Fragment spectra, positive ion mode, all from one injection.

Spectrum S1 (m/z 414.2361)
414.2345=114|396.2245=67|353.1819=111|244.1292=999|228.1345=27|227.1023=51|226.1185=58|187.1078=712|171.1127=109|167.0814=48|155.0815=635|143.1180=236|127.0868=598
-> Fragment formulas: 244.1292 C10H18N3O4+, 187.1078 C8H15N2O3+, 155.0815 C7H11N2O2+, 127.0868 C6H11N2O+. [M+H]+ of C18H31N5O6; probably CC(N)C(=O)NC(C(=O)NCC(=O)N1CCCC1C(=O)NC(C)C(=O)O)C(C)C or a near isomer. Class: Polypeptides. It comes off at 1.0 min.
Chance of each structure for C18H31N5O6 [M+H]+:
- CC(N)C(=O)NC(C(=O)NCC(=O)N1CCCC1C(=O)NC(C)C(=O)O)C(C)C: 73%
- other: 27%

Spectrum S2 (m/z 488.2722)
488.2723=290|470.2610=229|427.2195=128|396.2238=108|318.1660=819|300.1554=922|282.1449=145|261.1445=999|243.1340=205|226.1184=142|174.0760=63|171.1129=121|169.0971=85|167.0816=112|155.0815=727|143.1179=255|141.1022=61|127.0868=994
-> Precursor loses H2O to 470.2610. Low-mass fragments fit 155.0815 C7H11N2O2+, 143.1179 C7H15N2O+, 127.0868 C6H11N2O+. Formula candidates: C21H38N5O8+ 0.40. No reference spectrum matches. It comes off at 1.0 min.

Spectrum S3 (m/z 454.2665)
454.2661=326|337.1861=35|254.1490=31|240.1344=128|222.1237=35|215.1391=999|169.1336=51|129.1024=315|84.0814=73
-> Low-mass fragments fit 169.1336 C9H17N2O+, 129.1024 C6H13N2O+. Formula candidates: C21H36N5O6+ 0.49. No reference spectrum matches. It comes off at 1.0 min.

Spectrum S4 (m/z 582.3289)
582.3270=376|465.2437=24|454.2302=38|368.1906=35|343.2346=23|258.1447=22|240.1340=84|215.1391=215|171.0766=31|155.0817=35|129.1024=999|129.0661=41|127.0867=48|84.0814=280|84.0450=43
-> Low-mass fragments fit 129.1024 C6H13N2O+, 84.0814 C5H10N+. Possible markers: 84.0814 (lysine or pipecolate immonium). Formula candidates: C31H44N5O6+ 0.24. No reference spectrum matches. It comes off at 1.0 min.

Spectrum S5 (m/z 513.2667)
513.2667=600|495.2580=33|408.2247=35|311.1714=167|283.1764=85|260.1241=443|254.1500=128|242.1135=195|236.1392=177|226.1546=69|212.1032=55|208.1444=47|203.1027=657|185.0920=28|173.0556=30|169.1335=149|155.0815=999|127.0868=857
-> Peaks explained: 260.1241 C10H18N3O5+, 203.1027 C8H15N2O4+, 155.0815 C7H11N2O2+, 127.0868 C6H11N2O+. [M+H]+ of C22H36N6O8; probably CC(C)C(NC(=O)C1CCCN1C(=O)CN)C(=O)NCC(=O)N1CCCC1C(=O)NC(CO)C(=O)O or a near isomer. Class: Polypeptides. It comes off at 1.1 min.
Chance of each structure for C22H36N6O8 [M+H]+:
- CC(C)C(NC(=O)C1CCCN1C(=O)CN)C(=O)NCC(=O)N1CCCC1C(=O)NC(CO)C(=O)O: 72%
- other: 28%

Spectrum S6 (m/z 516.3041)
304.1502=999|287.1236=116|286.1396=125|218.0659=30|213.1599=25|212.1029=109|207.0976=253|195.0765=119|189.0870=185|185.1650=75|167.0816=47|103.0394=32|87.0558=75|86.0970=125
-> Low-mass fragments fit 87.0558 C3H7N2O+, 86.0970 C5H12N+. No confident formula. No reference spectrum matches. It comes off at 1.2 min.

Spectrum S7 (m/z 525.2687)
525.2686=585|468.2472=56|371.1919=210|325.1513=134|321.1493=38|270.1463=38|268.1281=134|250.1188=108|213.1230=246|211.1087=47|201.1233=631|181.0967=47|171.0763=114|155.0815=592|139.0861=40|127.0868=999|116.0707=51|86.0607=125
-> Low-mass fragments fit 171.0763 C7H11N2O3+, 155.0815 C7H11N2O2+, 127.0868 C6H11N2O+. No confident formula. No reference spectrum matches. It comes off at 1.2 min.

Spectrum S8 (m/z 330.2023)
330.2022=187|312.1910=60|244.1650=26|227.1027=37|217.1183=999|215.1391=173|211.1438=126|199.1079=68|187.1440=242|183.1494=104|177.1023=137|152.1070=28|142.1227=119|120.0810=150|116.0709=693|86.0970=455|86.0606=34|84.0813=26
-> Fragments: 217.1183 C9H17N2O4+, 116.0709 C5H10NO2+. [M+H]+ of C15H27N3O5; a weak lead is Ile-Thr-Pro, CCC(C)C(N)C(=O)NC(C(=O)N1CCCC1C(=O)O)C(C)O or something close to it. Class: Carboxylic acids and derivatives. It comes off at 1.2 min.
Chance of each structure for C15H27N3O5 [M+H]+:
- Ile-Thr-Pro, CCC(C)C(N)C(=O)NC(C(=O)N1CCCC1C(=O)O)C(C)O: 25%
- Leu-Thr-Pro, CC(C)CC(N)C(=O)NC(C(=O)N1CCCC1C(=O)O)C(C)O: 13%
- other: 62%

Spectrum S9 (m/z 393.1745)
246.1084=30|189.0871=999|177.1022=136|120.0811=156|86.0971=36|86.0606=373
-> Low-mass fragments fit 120.0811 C8H10N+, 86.0606 C4H8NO+. Possible markers: 120.0811 (phenylalanine immonium). No confident formula. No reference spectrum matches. It comes off at 1.2 min.

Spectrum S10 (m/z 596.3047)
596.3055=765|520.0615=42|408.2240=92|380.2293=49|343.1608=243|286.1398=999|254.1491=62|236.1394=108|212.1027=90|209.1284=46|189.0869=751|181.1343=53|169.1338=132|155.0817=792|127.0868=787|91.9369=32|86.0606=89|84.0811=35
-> Fragments: 286.1398 C12H20N3O5+, 189.0869 C7H13N2O4+, 155.0817 C7H11N2O2+, 127.0868 C6H11N2O+. Ion C26H42N7O9+, likely [M+H]+ of C26H41N7O9; structure open. Class: Polypeptides. It comes off at 1.2 min.
Chance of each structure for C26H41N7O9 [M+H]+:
- CC(C)C(NC(=O)C1CCCN1C(=O)CN)C(=O)NCC(=O)N1CCCC1C(=O)N1CC(O)CC1C(=O)NCC(=O)O (in silico): 13%
- other: 87%

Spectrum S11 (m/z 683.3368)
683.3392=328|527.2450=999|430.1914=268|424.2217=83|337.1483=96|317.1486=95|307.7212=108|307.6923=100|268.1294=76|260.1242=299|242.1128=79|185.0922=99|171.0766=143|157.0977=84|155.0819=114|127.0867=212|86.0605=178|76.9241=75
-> Main product ions: 260.1242 C10H18N3O5+, 127.0867 C6H11N2O+, 86.0605 C4H8NO+. Ion C29H47N8O11+, likely [M+H]+ of C29H46N8O11; structure open. It comes off at 1.3 min.

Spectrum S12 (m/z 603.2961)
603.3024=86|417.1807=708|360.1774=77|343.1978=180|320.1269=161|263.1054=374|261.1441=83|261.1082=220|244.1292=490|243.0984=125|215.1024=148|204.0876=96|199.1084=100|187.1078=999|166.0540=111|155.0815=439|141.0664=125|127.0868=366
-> Low-mass fragments fit 155.0815 C7H11N2O2+, 141.0664 C6H9N2O2+, 127.0868 C6H11N2O+. No confident formula. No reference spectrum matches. It comes off at 1.3 min.

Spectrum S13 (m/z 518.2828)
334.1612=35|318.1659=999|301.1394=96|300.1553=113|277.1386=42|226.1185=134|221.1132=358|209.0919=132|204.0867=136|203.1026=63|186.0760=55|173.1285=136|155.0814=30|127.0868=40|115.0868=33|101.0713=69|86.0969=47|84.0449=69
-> Tentative composition C22H40N5O9+. The call may need more than this one scan. It comes off at 1.4 min.

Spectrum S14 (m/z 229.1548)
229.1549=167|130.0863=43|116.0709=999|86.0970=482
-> Peaks explained: 130.0863 C6H12NO2+, 116.0709 C5H10NO2+, 86.0970 C5H12N+. [M+H]+ of C11H20N2O3; a weak lead is H-Ile-Pro-OH, CCC(C)C(N)C(=O)N1CCCC1C(=O)O or something close to it. Class: Carboxylic acids and derivatives. It comes off at 1.4 min.
Chance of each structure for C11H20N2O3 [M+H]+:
- H-Ile-Pro-OH, CCC(C)C(N)C(=O)N1CCCC1C(=O)O: 18%
- Leucylproline, CC(C)CC(N)C(=O)N1CCCC1C(=O)O: 14%
- other: 68%

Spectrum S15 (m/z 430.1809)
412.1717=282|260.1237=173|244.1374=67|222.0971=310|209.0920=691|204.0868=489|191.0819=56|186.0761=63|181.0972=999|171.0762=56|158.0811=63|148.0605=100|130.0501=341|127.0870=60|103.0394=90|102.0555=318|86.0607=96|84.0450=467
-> Precursor loses H2O to 412.1717. Low-mass fragments fit 130.0501 C5H8NO3+, 102.0555 C4H8NO2+, 84.0450 C4H6NO+. Possible markers: 84.0450 (glutamate or glutamine fragment). Formula candidates: C18H28N3O9+ 0.10. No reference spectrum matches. It comes off at 1.4 min.

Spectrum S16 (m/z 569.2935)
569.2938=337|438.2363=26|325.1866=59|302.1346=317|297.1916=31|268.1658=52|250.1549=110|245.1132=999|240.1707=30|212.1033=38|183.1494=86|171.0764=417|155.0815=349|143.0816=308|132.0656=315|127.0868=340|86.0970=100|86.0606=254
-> Assigned ions: 245.1132 C10H17N2O5+, 171.0764 C7H11N2O3+. Tentative composition C25H41N6O9+. It comes off at 1.4 min.
Chance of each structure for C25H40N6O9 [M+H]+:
- CC(C)CC(NC(=O)C1CCCN1C(=O)CN)C(=O)NCC(=O)N1CC(O)CC1C(=O)N1CC(O)CC1C(=O)O (in silico): 14%
- other: 86%

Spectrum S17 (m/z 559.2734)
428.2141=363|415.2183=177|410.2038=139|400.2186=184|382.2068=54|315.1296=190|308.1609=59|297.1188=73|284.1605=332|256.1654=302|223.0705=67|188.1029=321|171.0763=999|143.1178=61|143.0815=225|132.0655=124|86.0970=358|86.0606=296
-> Low-mass fragments fit 171.0763 C7H11N2O3+, 86.0970 C5H12N+, 86.0606 C4H8NO+. Possible markers: 86.0970 (leucine or isoleucine immonium). No confident formula. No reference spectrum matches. It comes off at 1.4 min.

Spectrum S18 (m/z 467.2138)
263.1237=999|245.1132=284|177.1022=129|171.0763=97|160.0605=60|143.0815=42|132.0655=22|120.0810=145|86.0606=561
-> Formula candidates: C21H31N4O8+ 0.57. Top candidate: [M+H]+ of C21H30N4O8. If C21H31N4O8+: main product ions: 263.1237 C10H19N2O6+, 245.1132 C10H17N2O5+, 86.0606 C4H8NO+. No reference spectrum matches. It comes off at 1.4 min.

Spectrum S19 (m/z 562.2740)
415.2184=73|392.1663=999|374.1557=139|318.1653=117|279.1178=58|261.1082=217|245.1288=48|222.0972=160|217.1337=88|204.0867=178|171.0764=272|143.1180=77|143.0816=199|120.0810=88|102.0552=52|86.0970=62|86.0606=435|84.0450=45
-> Low-mass fragments fit 171.0764 C7H11N2O3+, 143.0816 C6H11N2O2+, 86.0606 C4H8NO+. Formula candidates: C26H41N3NaO9+ 0.12. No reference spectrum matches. It comes off at 1.4 min.

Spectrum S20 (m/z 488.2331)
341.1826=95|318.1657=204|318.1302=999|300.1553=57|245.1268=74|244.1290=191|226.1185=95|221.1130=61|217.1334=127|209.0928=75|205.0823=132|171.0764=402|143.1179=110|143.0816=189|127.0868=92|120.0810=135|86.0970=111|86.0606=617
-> Fragments: 318.1302 C12H20N3O7+, 171.0764 C7H11N2O3+, 86.0606 C4H8NO+. [M+H]+ of C20H33N5O9; a weak lead is CC(C)CC(NC(=O)CN)C(=O)N1CC(O)CC1C(=O)NCC(=O)NC(CCC(=O)O)C(=O)O or something close to it. It comes off at 1.4 min.
Chance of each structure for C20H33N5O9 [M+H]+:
- CC(C)CC(NC(=O)CN)C(=O)N1CC(O)CC1C(=O)NCC(=O)NC(CCC(=O)O)C(=O)O: 41%
- CCC(C)C(NC(=O)CN)C(=O)N1CC(O)CC1C(=O)NCC(=O)NC(CCC(=O)O)C(=O)O (in silico): 4%
- other: 55%

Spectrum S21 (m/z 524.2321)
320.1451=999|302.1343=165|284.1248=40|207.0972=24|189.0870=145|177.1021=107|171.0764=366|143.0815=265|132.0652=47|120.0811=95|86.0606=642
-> Low-mass fragments fit 171.0764 C7H11N2O3+, 143.0815 C6H11N2O2+, 86.0606 C4H8NO+. No confident formula. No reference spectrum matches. It comes off at 1.4 min.

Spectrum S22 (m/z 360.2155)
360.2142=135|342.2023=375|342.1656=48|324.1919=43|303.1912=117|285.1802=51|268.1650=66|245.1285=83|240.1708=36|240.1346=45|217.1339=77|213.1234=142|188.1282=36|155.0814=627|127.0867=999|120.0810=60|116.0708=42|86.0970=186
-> Main product ions: 245.1285 C14H17N2O2+, 155.0814 C7H11N2O2+, 127.0867 C6H11N2O+, 86.0970 C5H12N+. Tentative composition C17H26N7O2+. It comes off at 1.4 min.

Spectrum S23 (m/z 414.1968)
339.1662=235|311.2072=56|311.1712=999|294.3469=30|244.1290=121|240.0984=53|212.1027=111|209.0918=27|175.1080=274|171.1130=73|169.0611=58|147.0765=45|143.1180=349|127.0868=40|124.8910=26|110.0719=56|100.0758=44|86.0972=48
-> Precursor loses C2H5NO2 to 339.1662. Low-mass fragments fit 171.1130 C8H15N2O2+, 169.0611 C7H9N2O3+, 143.1180 C7H15N2O+. No confident formula. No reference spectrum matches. It comes off at 1.5 min.

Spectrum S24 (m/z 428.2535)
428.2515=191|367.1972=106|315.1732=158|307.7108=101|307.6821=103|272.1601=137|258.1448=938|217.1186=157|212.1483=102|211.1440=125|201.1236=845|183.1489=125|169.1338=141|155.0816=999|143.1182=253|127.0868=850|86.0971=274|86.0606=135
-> Low-mass fragments fit 155.0816 C7H11N2O2+, 143.1182 C7H15N2O+, 127.0868 C6H11N2O+. No confident formula. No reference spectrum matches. It comes off at 1.5 min.

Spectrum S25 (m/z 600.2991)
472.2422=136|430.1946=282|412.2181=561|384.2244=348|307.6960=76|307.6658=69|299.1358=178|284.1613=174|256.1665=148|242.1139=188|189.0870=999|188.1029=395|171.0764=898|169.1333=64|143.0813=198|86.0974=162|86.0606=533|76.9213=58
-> Fragment formulas: 412.2181 C17H34NO10+, 189.0870 C7H13N2O4+, 171.0764 C7H11N2O3+, 86.0606 C4H8NO+. Ion C25H42N7O10+, likely [M+H]+ of C25H41N7O10; structure open. It comes off at 1.6 min.

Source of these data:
Species: Pseudomonas sp.
MS platform: Q-Exactive
Study design: Non-targeted MS/MS screening of three Pseudomonas isolates from agricultural soils that produce surfactant molecules. Cultures of each strain were analysed, apparently at different conditions or extraction types, alongside blanks and a QC.
Run details: strain: SVMP4
Title: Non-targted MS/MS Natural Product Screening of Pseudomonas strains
